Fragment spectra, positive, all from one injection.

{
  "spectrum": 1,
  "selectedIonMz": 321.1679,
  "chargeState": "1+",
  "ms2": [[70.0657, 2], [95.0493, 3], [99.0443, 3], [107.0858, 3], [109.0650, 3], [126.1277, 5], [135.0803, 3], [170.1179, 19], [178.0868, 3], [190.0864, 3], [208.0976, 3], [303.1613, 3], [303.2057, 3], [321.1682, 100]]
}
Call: Fragments with one fitting formula: 170.1179 C9H16NO2+, 135.0803 C9H11O+, 126.1277 C8H16N+, 109.0650 C7H9O+, 107.0858 C8H11+, 99.0443 C5H7O2+, 95.0493 C6H7O+, 70.0657 C4H8N+. Formula: undetermined. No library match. Retention time: 2.9 min.

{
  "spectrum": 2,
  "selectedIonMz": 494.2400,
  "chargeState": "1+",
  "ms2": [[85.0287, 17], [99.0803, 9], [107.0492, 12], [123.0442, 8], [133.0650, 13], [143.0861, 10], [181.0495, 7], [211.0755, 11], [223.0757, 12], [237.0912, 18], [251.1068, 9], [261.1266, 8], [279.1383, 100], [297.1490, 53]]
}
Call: Ion C25H36NO9+, likely [M+NH4]+ of C25H32O9; structure open. (p = 0.98). Retention time: 2.9 min.
Annotated peaks: 297.1490: C19H21O3+ (C6H15NO6 lost); 251.1068: C17H15O2+; 237.0912: C16H13O2+; 223.0757: C15H11O2+; 211.0755: C14H11O2+; 181.0495: C9H9O4+; 143.0861: C11H11+; 133.0650: C9H9O+; 123.0442: C7H7O2+; 107.0492: C7H7O+; 99.0803: C6H11O+; 85.0287: C4H5O2+

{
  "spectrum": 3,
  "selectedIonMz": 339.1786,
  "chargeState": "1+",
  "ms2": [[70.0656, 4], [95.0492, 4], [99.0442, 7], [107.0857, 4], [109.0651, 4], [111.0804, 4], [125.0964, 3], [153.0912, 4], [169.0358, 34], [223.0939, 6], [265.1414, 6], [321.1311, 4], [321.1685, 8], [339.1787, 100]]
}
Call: Precursor loses H2O to 321.1685. Fragments with one fitting formula: 125.0964 C8H13O+, 111.0804 C7H11O+, 109.0651 C7H9O+, 107.0857 C8H11+, 99.0442 C5H7O2+, 95.0492 C6H7O+, 70.0656 C4H8N+. Formula: undetermined. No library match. Retention time: 2.9 min.

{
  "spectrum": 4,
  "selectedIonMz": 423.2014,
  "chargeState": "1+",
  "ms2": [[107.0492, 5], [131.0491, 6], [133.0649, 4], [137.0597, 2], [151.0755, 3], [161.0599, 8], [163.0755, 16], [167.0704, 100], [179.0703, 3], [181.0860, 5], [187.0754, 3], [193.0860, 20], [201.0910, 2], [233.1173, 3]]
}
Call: Tentatively 5,5'-Dimethoxysecoisolariciresinol, COc1cc(CC(CO)C(CO)Cc2cc(OC)c(O)c(OC)c2)cc(OC)c1O (C22H30O8, [M+H]+). (p = 0.56). Retention time: 2.9 min.
Structure candidates for C22H30O8 [M+H]+, most likely first: 5,5'-Dimethoxysecoisolariciresinol, COc1cc(CC(CO)C(CO)Cc2cc(OC)c(O)c(OC)c2)cc(OC)c1O 56%; COc1cc(CC(O)C(O)CC(O)CCc2cc(OC)c(O)c(OC)c2)ccc1O 4%; something else 40%
Annotated peaks: 193.0860: C11H13O3+; 181.0860: C10H13O3+; 167.0704: C9H11O3+; 163.0755: C10H11O2+; 161.0599: C10H9O2+; 131.0491: C9H7O+; 107.0492: C7H7O+

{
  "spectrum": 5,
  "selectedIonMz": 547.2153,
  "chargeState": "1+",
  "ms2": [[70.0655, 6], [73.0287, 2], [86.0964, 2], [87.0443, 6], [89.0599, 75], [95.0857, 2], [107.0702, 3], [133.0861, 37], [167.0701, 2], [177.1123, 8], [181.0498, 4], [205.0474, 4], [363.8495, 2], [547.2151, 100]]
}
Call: Fragments with one fitting formula: 133.0861 C6H13O3+, 89.0599 C4H9O2+, 87.0443 C4H7O2+, 70.0655 C4H8N+. Formula: undetermined. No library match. Retention time: 2.9 min.

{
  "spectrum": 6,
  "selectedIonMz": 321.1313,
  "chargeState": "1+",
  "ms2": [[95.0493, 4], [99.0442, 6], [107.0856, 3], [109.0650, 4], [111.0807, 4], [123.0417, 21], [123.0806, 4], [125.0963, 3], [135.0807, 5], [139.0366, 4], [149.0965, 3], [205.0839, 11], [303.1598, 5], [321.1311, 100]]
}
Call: Ion C15H22NaO6+, likely [M+Na]+ of C15H22O6; structure open. (p = 0.80). Retention time: 2.9 min.
Annotated peaks: 321.1311: precursor; 205.0839: C10H14NaO3+ (C5H8O3 lost); 149.0965: C10H13O+ (C5H9NaO5 lost); 139.0366: C5H8NaO3+ (C10H14O3 lost); 135.0807: C9H11O+ (C6H11NaO5 lost); 125.0963: C8H13O+ (C7H9NaO5 lost); 123.0806: C8H11O+ (C7H11NaO5 lost); 123.0417: C5H8NaO2+ (C10H14O4 lost); 111.0807: C7H11O+; 109.0650: C7H9O+; 107.0856: C8H11+; 99.0442: C5H7O2+; 95.0493: C6H7O+

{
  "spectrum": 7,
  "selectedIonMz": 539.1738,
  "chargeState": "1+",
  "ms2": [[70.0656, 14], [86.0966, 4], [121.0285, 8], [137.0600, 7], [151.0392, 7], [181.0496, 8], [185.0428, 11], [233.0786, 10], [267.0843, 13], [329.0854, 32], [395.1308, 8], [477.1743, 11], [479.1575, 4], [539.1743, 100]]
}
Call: Fragments with one fitting formula: 86.0966 C5H12N+, 70.0656 C4H8N+. Formula: undetermined. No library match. Retention time: 2.9 min.

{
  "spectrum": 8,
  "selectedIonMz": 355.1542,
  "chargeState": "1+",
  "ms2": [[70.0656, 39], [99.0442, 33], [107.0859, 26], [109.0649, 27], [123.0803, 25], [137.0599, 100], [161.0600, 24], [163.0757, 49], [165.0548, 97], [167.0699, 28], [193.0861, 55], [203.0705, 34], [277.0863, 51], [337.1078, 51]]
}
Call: Fragments with one fitting formula: 123.0803 C8H11O+, 109.0649 C7H9O+, 107.0859 C8H11+, 99.0442 C5H7O2+, 70.0656 C4H8N+. Formula: undetermined. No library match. Retention time: 2.9 min.

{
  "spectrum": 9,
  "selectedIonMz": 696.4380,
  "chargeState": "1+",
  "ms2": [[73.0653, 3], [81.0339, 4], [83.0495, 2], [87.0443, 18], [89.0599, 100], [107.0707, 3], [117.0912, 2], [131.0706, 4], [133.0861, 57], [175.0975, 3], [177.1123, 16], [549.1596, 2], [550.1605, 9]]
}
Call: Likely HO-PEG15-OH, OCCOCCOCCOCCOCCOCCOCCOCCOCCOCCOCCOCCOCCOCCOCCO (C30H62O16, [M+NH4]+). Likely class: Organooxygen compounds. (p = 0.88). Retention time: 2.9 min.
Structure candidates for C30H62O16 [M+NH4]+, most likely first: HO-PEG15-OH, OCCOCCOCCOCCOCCOCCOCCOCCOCCOCCOCCOCCOCCOCCOCCO 88%; something else 12%
Annotated peaks: 177.1123: C8H17O4+ from *CCOCCOCCOCCO; 133.0861: C6H13O3+ from *CCOCCOCCO; 89.0599: C4H9O2+ from *CCOCCO; 87.0443: C4H7O2+

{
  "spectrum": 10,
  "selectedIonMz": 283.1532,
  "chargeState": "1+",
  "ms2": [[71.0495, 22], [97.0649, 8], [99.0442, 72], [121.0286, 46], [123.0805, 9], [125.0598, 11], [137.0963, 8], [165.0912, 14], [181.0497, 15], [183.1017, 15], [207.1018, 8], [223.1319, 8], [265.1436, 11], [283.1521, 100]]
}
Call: Precursor loses H2O to 265.1436, C2H4O2 to 223.1319, C6H10O4 to 137.0963. Formula candidates: C15H23O5+ (96% of fragment height). If C15H23O5+: fragments: 265.1436 C15H21O4+, 207.1018 C12H15O3+, 183.1017 C10H15O3+, 181.0497 C9H9O4+, 165.0912 C10H13O2+, 137.0963 C9H13O+, 125.0598 C7H9O2+, 123.0805 C8H11O+, 121.0286 C7H5O2+, 99.0442 C5H7O2+, 97.0649 C6H9O+, 71.0495 C4H7O+. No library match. Retention time: 2.9 min.

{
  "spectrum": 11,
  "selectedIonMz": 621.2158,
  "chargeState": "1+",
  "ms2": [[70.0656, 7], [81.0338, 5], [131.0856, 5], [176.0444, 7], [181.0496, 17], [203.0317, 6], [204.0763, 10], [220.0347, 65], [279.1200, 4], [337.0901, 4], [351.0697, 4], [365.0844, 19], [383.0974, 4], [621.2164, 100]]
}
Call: Fragments with one fitting formula: 131.0856 C10H11+, 81.0338 C5H5O+, 70.0656 C4H8N+. Formula: undetermined. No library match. Retention time: 3.0 min.

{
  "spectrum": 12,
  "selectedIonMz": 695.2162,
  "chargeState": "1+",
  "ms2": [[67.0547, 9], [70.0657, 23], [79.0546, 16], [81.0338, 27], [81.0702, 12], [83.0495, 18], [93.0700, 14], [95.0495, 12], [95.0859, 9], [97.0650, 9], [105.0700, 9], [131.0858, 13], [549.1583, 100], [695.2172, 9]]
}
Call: Precursor loses C6H10O4 to 549.1583. Fragments with one fitting formula: 131.0858 C10H11+, 105.0700 C8H9+, 97.0650 C6H9O+, 95.0859 C7H11+, 95.0495 C6H7O+, 93.0700 C7H9+, 83.0495 C5H7O+, 81.0702 C6H9+, 81.0338 C5H5O+, 79.0546 C6H7+, 70.0657 C4H8N+, 67.0547 C5H7+. Formula: undetermined. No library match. Retention time: 3.0 min.

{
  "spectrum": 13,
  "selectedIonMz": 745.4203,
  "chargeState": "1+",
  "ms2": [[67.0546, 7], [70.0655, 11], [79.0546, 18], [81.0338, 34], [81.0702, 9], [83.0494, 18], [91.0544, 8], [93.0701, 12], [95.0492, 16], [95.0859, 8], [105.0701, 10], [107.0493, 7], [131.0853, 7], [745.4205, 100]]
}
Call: Fragments with one fitting formula: 131.0853 C10H11+, 107.0493 C7H7O+, 105.0701 C8H9+, 95.0859 C7H11+, 95.0492 C6H7O+, 93.0701 C7H9+, 91.0544 C7H7+, 83.0494 C5H7O+, 81.0702 C6H9+, 81.0338 C5H5O+, 79.0546 C6H7+, 70.0655 C4H8N+, 67.0546 C5H7+. Formula: undetermined. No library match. Retention time: 3.0 min.

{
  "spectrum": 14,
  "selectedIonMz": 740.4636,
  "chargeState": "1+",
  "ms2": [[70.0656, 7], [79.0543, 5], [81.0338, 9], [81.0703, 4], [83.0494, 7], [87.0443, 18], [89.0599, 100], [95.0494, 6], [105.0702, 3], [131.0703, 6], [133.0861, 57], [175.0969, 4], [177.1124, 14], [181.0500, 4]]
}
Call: [M+NH4]+ of C32H66O17; probably HO-PEG16-OH, OCCOCCOCCOCCOCCOCCOCCOCCOCCOCCOCCOCCOCCOCCOCCOCCO or a near isomer. (p = 0.82). Retention time: 3.0 min.
Structure candidates for C32H66O17 [M+NH4]+, most likely first: HO-PEG16-OH, OCCOCCOCCOCCOCCOCCOCCOCCOCCOCCOCCOCCOCCOCCOCCOCCO 27%; something else 73%
Annotated peaks: 177.1124: C8H17O4+; 133.0861: C6H13O3+; 131.0703: C6H11O3+; 95.0494: C6H7O+; 89.0599: C4H9O2+; 87.0443: C4H7O2+; 83.0494: C5H7O+; 81.0703: C6H9+; 81.0338: C5H5O+; 79.0543: C6H7+

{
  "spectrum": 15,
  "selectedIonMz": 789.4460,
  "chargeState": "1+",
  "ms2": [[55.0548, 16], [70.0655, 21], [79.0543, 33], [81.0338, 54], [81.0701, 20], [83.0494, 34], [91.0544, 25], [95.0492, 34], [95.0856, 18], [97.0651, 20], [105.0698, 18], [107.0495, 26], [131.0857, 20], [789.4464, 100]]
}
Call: Fragments with one fitting formula: 131.0857 C10H11+, 107.0495 C7H7O+, 105.0698 C8H9+, 97.0651 C6H9O+, 95.0856 C7H11+, 95.0492 C6H7O+, 91.0544 C7H7+, 83.0494 C5H7O+, 81.0701 C6H9+, 81.0338 C5H5O+, 79.0543 C6H7+, 70.0655 C4H8N+, 55.0548 C4H7+. Formula: undetermined. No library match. Retention time: 3.0 min.

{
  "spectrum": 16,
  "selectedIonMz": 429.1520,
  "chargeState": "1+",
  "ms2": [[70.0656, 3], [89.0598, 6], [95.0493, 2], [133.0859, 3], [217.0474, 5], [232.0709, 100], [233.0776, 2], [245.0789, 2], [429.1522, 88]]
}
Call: Tentatively COc1cc(C(O)C(CO)Oc2c(OC)cc(C=CCO)cc2OC)ccc1O (C21H26O8, [M+Na]+). (p = 0.57). Retention time: 3.0 min.
Structure candidates for C21H26O8 [M+Na]+, most likely first: COc1cc(C(O)C(CO)Oc2c(OC)cc(C=CCO)cc2OC)ccc1O 57%; COc1ccc(C(O)C(CO)Oc2c(OC)cc(C=CCO)cc2OC)cc1O 4%; something else 39%
Annotated peaks: 429.1522: precursor; 232.0709: C11H13NaO4+•; 217.0474: C10H10NaO4+; 89.0598: C4H9O2+

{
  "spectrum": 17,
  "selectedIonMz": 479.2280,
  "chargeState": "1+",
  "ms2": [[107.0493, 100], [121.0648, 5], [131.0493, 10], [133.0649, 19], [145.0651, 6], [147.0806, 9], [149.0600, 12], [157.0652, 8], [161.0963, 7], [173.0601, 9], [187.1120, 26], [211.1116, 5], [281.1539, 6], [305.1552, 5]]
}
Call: [M+H]+ of C25H34O9; a weak lead is OCC1OC(OC(CCc2ccc(O)cc2)CC(O)CCc2ccc(O)cc2)C(O)C(O)C1O or something close to it. (p = 0.57). Retention time: 3.0 min.
Structure candidates for C25H34O9 [M+H]+, most likely first: OCC1OC(OC(CCc2ccc(O)cc2)CC(O)CCc2ccc(O)cc2)C(O)C(O)C1O 57%; OCC1OC(OC(CCCCc2ccc(O)c(O)c2)CCc2ccc(O)cc2)C(O)C(O)C1O 5%; something else 38%
Annotated peaks: 281.1539: C19H21O2+ (C6H14O7 lost); 211.1116: C15H15O+; 187.1120: C13H15O+; 173.0601: C11H9O2+; 161.0963: C11H13O+; 157.0652: C11H9O+; 149.0600: C9H9O2+; 147.0806: C10H11O+; 145.0651: C10H9O+; 133.0649: C9H9O+; 131.0493: C9H7O+; 121.0648: C8H9O+; 107.0493: C7H7O+

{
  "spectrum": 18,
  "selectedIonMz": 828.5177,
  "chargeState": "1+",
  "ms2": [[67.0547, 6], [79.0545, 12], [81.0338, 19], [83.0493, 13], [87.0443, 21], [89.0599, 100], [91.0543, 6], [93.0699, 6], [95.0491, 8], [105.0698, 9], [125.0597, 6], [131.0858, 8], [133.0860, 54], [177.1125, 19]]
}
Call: Tentatively OCCOCCOCCOCCOCCOCCOCCOCCOCCOCCOCCOCCOCCOCCOCCOCCOCCOCCO (C36H74O19, [M+NH4]+). This scan alone may not settle the call. (p = 0.64). Retention time: 3.1 min.
Structure candidates for C36H74O19 [M+NH4]+, most likely first: OCCOCCOCCOCCOCCOCCOCCOCCOCCOCCOCCOCCOCCOCCOCCOCCOCCOCCO 64%; something else 36%
Annotated peaks: 177.1125: C8H17O4+; 133.0860: C6H13O3+; 131.0858: C10H11+; 125.0597: C7H9O2+; 105.0698: C8H9+; 95.0491: C6H7O+; 93.0699: C7H9+; 91.0543: C7H7+; 89.0599: C4H9O2+; 87.0443: C4H7O2+; 83.0493: C5H7O+; 81.0338: C5H5O+; 79.0545: C6H7+; 67.0547: C5H7+

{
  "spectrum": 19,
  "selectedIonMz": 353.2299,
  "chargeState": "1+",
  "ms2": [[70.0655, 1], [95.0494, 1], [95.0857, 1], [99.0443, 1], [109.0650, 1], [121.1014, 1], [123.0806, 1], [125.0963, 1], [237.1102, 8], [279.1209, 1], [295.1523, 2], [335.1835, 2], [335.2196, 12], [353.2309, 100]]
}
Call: Ion formula probably C18H34NaO5+. (p = 0.61). Retention time: 3.1 min.
Annotated peaks: 353.2309: precursor; 335.2196: C18H32NaO4+ (H2O lost); 295.1523: C14H24NaO5+ (C4H10 lost); 237.1102: C11H18NaO4+ (C7H16O lost); 125.0963: C8H13O+; 123.0806: C8H11O+; 121.1014: C9H13+; 109.0650: C7H9O+; 99.0443: C5H7O2+; 95.0857: C7H11+; 95.0494: C6H7O+

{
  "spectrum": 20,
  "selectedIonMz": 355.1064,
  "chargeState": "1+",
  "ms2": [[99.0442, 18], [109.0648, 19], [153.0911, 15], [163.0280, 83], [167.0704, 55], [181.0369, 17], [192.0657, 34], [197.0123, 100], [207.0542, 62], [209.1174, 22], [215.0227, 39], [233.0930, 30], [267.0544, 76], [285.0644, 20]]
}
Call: Reads as metal adduct ion. This scan alone may not settle the call. (p = 0.86). Retention time: 3.2 min.

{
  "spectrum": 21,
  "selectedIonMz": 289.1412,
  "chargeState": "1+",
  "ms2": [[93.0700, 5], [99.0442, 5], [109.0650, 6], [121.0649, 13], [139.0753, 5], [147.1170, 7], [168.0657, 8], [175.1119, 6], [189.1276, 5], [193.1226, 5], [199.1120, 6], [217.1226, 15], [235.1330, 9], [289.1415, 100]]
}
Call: Ion C15H22NaO4+, likely [M+Na]+ of C15H22O4; structure open. (p = 0.81). Retention time: 3.2 min.
Annotated peaks: 289.1415: precursor; 235.1330: C14H19O3+ (CH3NaO lost); 217.1226: C14H17O2+ (CH5NaO2 lost); 199.1120: C14H15O+ (CH7NaO3 lost); 193.1226: C12H17O2+ (C3H5NaO2 lost); 189.1276: C13H17O+ (C2H5NaO3 lost); 175.1119: C12H15O+ (C3H7NaO3 lost); 147.1170: C11H15+ (C4H7NaO4 lost); 139.0753: C8H11O2+ (C7H11NaO2 lost); 121.0649: C8H9O+ (C7H13NaO3 lost); 109.0650: C7H9O+ (C8H13NaO3 lost); 99.0442: C5H7O2+ (C10H15NaO2 lost); 93.0700: C7H9+ (C8H13NaO4 lost)

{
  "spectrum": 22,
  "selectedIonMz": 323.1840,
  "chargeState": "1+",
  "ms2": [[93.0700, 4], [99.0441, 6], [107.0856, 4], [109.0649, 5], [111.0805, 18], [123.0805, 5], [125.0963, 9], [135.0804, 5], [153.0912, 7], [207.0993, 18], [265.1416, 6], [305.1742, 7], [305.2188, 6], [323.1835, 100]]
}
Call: Precursor loses H2O to 305.1742. Fragments with one fitting formula: 135.0804 C9H11O+, 125.0963 C8H13O+, 123.0805 C8H11O+, 111.0805 C7H11O+, 109.0649 C7H9O+, 107.0856 C8H11+, 99.0441 C5H7O2+, 93.0700 C7H9+. Formula: undetermined. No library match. Retention time: 3.2 min.

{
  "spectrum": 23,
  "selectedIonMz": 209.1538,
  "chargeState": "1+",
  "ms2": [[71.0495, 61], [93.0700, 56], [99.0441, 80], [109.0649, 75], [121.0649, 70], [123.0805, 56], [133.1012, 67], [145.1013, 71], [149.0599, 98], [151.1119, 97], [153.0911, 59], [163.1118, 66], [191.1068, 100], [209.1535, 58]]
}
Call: Ion C13H21O2+, likely [M+H]+ of C13H20O2; structure open. (p = 0.92). Retention time: 3.2 min.
Annotated peaks: 209.1535: precursor; 163.1118: C11H15O+ (C2H6O lost); 153.0911: C9H13O2+ (C4H8 lost); 151.1119: C10H15O+ (C3H6O lost); 145.1013: C11H13+ (C2H8O2 lost); 133.1012: C10H13+ (C3H8O2 lost); 123.0805: C8H11O+ (C5H10O lost); 121.0649: C8H9O+ (C5H12O lost); 109.0649: C7H9O+ (C6H12O lost); 99.0441: C5H7O2+ (C8H14 lost); 93.0700: C7H9+ (C6H12O2 lost); 71.0495: C4H7O+ (C9H14O lost)

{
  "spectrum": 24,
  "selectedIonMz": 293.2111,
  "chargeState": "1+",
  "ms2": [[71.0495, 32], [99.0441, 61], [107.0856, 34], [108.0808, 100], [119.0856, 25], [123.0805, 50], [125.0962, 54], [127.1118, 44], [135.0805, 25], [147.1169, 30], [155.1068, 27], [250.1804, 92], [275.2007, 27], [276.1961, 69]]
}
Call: Precursor loses H2O to 275.2007. Fragments with one fitting formula: 155.1068 C9H15O2+, 147.1169 C11H15+, 135.0805 C9H11O+, 127.1118 C8H15O+, 125.0962 C8H13O+, 123.0805 C8H11O+, 119.0856 C9H11+, 107.0856 C8H11+, 99.0441 C5H7O2+, 71.0495 C4H7O+. Formula: undetermined. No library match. Retention time: 3.2 min.

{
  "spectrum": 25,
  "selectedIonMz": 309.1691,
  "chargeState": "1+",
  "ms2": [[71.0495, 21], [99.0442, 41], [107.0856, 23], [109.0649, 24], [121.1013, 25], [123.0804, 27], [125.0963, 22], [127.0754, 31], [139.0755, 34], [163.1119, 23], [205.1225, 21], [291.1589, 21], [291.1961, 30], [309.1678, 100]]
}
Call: Precursor loses H2O to 291.1589, C6H10O4 to 163.1119. Formula candidates: C17H25O5+ (90% of fragment height). If C17H25O5+: main product ions: 291.1589 C17H23O4+, 205.1225 C13H17O2+, 163.1119 C11H15O+, 139.0755 C8H11O2+, 127.0754 C7H11O2+, 125.0963 C8H13O+, 123.0804 C8H11O+, 121.1013 C9H13+, 109.0649 C7H9O+, 107.0856 C8H11+, 99.0442 C5H7O2+, 71.0495 C4H7O+. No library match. Retention time: 3.2 min.

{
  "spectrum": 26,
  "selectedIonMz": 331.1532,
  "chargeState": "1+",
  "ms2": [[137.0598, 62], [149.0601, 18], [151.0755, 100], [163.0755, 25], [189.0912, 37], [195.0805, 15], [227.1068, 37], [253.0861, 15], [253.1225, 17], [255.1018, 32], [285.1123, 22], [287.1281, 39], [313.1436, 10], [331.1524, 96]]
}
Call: Precursor loses H2O to 313.1436, C2H6O to 285.1123. Formula candidates: C19H23O5+ (97% of fragment height). If C19H23O5+: peaks explained: 313.1436 C19H21O4+, 287.1281 C17H19O4+, 285.1123 C17H17O4+, 255.1018 C16H15O3+, 253.1225 C17H17O2+, 253.0861 C16H13O3+, 227.1068 C15H15O2+, 195.0805 C14H11O+, 189.0912 C12H13O2+, 163.0755 C10H11O2+, 151.0755 C9H11O2+, 149.0601 C9H9O2+, 137.0598 C8H9O2+. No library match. Retention time: 3.2 min.

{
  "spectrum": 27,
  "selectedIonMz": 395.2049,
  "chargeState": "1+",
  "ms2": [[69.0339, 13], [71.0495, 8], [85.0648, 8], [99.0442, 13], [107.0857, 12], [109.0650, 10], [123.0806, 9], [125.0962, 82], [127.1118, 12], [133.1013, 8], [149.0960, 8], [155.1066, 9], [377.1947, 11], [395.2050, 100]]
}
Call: Precursor loses H2O to 377.1947. Fragments with one fitting formula: 155.1066 C9H15O2+, 149.0960 C10H13O+, 133.1013 C10H13+, 127.1118 C8H15O+, 125.0962 C8H13O+, 123.0806 C8H11O+, 109.0650 C7H9O+, 107.0857 C8H11+, 99.0442 C5H7O2+, 85.0648 C5H9O+, 71.0495 C4H7O+, 69.0339 C4H5O+. Formula candidates: C19H32NaO7+ (100% of fragment height). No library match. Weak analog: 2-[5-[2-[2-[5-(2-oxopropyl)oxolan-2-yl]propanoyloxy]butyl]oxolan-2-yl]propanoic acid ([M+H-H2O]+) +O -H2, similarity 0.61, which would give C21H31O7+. Retention time: 3.2 min.

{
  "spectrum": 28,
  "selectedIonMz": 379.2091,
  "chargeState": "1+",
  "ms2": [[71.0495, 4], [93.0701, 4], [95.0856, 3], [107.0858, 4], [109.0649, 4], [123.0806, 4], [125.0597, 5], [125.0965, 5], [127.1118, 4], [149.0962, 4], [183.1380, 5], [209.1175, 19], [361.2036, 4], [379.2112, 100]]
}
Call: Fragments with one fitting formula: 149.0962 C10H13O+, 127.1118 C8H15O+, 125.0965 C8H13O+, 125.0597 C7H9O2+, 123.0806 C8H11O+, 109.0649 C7H9O+, 107.0858 C8H11+, 95.0856 C7H11+, 93.0701 C7H9+, 71.0495 C4H7O+. Formula: undetermined. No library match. Retention time: 3.3 min.

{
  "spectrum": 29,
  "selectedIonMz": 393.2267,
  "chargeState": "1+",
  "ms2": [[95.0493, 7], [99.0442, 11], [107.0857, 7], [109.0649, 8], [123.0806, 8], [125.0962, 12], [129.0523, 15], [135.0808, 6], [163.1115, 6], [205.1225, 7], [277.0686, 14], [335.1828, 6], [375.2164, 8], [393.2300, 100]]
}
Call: Precursor loses H2O to 375.2164. Fragments with one fitting formula: 135.0808 C9H11O+, 125.0962 C8H13O+, 123.0806 C8H11O+, 109.0649 C7H9O+, 107.0857 C8H11+, 99.0442 C5H7O2+, 95.0493 C6H7O+. Formula: undetermined. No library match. Retention time: 3.3 min.

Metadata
Organism or sample type: Homo sapiens
Mass spectrometer: Q Exactive
Time: day 25
Treatment: bacteriophage therapy with antibiotics
Extract: methanol-water (4:1)
Method: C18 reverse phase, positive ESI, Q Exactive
Clinical group: Staphylococcus aureus device infection
Material: saliva swab
Data set: Bacteriophage
Keywords: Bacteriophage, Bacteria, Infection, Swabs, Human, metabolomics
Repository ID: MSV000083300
